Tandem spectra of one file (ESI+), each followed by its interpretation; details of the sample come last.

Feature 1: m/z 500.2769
strong (>30%): 500.278 [C25H43NO7P+ (precursor)] 359.261
medium (5-30%): 482.268 [C25H41NO6P+ (loss of H2O)] 360.270 184.073 [C5H15NO4P+] 483.266
weak (<5%): 328.265 [C22H34NO+ (loss of C3H9O6P)] 200.115 328.232 443.302 497.954 146.113 497.245 216.059 201.172 205.163 437.210 [C23H34O6P+ (loss of C2H9NO)] 173.131 [C13H17+] 244.945 491.750 161.098 310.040 363.706 363.947 463.351 151.172 207.113 [C9H20O3P+] 359.221 382.122 428.707 286.244 328.027 404.438 327.001 363.903 434.152
-> Ion formula probably C25H43NO7P+. Likely class: Glycerophospholipids. Retention 7.8 min.

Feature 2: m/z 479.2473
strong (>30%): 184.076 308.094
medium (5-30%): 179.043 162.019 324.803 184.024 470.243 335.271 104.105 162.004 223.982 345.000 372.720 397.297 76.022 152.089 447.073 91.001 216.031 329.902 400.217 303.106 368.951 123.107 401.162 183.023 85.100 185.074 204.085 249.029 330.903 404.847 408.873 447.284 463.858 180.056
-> No confident formula. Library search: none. Retention 7.7 min.

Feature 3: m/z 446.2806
strong (>30%): 446.282 [C28H36N3O2+ (precursor)] 416.234 [C26H30N3O2+ (loss of C2H6)]
medium (5-30%): 217.133 [C13H17N2O+] 417.234 231.150 [C14H19N2O+] 390.218 [C24H28N3O2+ (loss of C4H8)] 431.255 202.119 386.214 [C26H28NO2+ (loss of C2H8N2)] 185.112 191.031 430.255 314.089 388.203 [C24H26N3O2+ (loss of C4H10)] 174.091 [C11H12NO+] 420.995
weak (<5%): 391.216 336.080 372.211 271.178 [C17H23N2O+ (loss of C11H13NO)] 402.216 [C25H28N3O2+ (loss of C3H8)] 188.109 348.150 387.209 [C25H27N2O2+ (loss of C3H9N)] 256.156 257.171 354.180 398.457 230.136 358.197 403.013 444.247 203.129 371.203 406.116 185.074
-> Ion formula probably C28H36N3O2+. Retention 7.2 min.

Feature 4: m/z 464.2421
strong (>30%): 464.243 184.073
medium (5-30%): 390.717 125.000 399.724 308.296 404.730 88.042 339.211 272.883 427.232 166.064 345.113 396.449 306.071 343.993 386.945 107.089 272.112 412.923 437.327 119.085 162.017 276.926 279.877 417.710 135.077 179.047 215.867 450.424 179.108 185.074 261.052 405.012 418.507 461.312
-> No confident formula. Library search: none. Retention 7.9 min.

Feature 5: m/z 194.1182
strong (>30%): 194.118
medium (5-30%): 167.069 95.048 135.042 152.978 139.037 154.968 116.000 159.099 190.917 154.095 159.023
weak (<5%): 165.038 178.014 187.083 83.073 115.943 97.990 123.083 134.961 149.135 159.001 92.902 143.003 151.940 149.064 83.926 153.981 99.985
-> Ion formula probably C11H16NO2+. Retention 7.5 min.

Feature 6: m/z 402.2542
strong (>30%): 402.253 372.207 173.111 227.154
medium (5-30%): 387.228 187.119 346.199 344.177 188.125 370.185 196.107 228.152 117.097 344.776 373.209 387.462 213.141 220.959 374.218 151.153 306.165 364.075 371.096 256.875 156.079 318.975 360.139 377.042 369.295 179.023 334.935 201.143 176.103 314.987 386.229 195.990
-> Ion formula probably C26H32N3O+. Much of the strong signal is not assigned to this ion. Retention 7.4 min.

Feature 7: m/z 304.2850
strong (>30%): 304.285 [C17H38NO3+ (precursor)]
medium (5-30%): 256.263 [C16H34NO+ (loss of CH4O2)]
weak (<5%): 257.264 88.077 286.275 [C17H36NO2+ (loss of H2O)] 183.991 260.045 256.008 204.851 240.039 302.267 126.959 273.982 209.119 167.067 277.119
-> Likely formula C17H37NO3 ([M+H]+, ion C17H38NO3+). Retention 7.3 min.

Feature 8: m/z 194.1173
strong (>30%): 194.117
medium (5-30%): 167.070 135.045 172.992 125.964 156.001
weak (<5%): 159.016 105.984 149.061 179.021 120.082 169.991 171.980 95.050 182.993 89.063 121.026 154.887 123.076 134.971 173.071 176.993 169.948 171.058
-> Composition C11H16NO2+; not identified further. Retention 7.5 min.

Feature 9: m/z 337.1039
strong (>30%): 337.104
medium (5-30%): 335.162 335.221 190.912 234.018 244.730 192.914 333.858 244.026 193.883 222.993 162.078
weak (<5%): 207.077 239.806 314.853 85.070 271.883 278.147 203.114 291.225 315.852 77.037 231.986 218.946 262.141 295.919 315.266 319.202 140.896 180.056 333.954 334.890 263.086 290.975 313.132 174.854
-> Ion formula probably C18H18NaO5+. This ion alone may not settle the call. Retention 7.8 min.

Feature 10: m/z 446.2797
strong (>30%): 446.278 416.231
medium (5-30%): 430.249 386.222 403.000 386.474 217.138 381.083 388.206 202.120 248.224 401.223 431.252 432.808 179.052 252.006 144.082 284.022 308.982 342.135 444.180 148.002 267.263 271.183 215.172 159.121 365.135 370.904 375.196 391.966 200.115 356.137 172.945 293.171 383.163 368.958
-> Ion formula probably C28H36N3O2+. Retention 7.2 min.

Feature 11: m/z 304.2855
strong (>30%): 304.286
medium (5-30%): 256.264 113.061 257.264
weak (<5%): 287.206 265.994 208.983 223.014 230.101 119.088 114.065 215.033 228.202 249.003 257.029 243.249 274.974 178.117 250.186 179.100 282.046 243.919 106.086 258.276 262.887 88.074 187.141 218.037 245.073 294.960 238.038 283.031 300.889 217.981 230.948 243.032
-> Ion formula probably C17H38NO3+. This scan alone may not settle the call. Retention 7.3 min.

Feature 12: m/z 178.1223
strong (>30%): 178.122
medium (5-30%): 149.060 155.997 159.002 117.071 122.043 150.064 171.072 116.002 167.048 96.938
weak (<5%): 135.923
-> Ion formula probably C11H16NO+. Retention 7.5 min.

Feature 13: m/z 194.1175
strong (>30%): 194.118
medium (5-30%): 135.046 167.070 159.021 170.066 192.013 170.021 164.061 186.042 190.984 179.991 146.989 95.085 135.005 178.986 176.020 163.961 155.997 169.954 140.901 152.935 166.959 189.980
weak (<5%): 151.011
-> Ion formula probably C11H16NO2+. This scan alone may not settle the call. Retention 7.4 min.

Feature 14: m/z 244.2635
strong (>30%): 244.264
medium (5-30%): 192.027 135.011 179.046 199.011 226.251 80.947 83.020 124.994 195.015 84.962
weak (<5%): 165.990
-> Ion formula probably C15H34NO+. Retention 7.2 min.

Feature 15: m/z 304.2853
strong (>30%): 304.285 [C17H38NO3+ (precursor)]
medium (5-30%): 256.263 [C16H34NO+ (loss of CH4O2)]
weak (<5%): 286.279 257.267 257.236 77.950 279.052 162.084 245.069 247.003 268.974 200.995 122.082 [C4H12NO3+ (loss of C13H26)] 219.146 244.988 295.005 256.006 137.014 212.242 298.989 83.086 [C6H11+] 121.028 200.925 284.088 130.960 176.989 228.231 [C14H30NO+ (loss of C3H8O2)] 288.199 163.031 189.983 280.990
-> Ion formula probably C17H38NO3+. Retention 7.3 min.

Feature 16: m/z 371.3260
strong (>30%): 268.263 [C17H34NO+ (loss of C4H9NO2)]
medium (5-30%): 371.328 [C21H43N2O3+ (precursor)] 85.028 [C4H5O2+] 269.267
weak (<5%): 210.802 144.101 [C7H14NO2+]
-> Ion formula probably C21H43N2O3+. This scan alone may not settle the call. Retention 7.6 min.

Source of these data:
MS platform: maXis
Sample: run type: pooled QC
Title: CalTech murine model autism study
MassIVE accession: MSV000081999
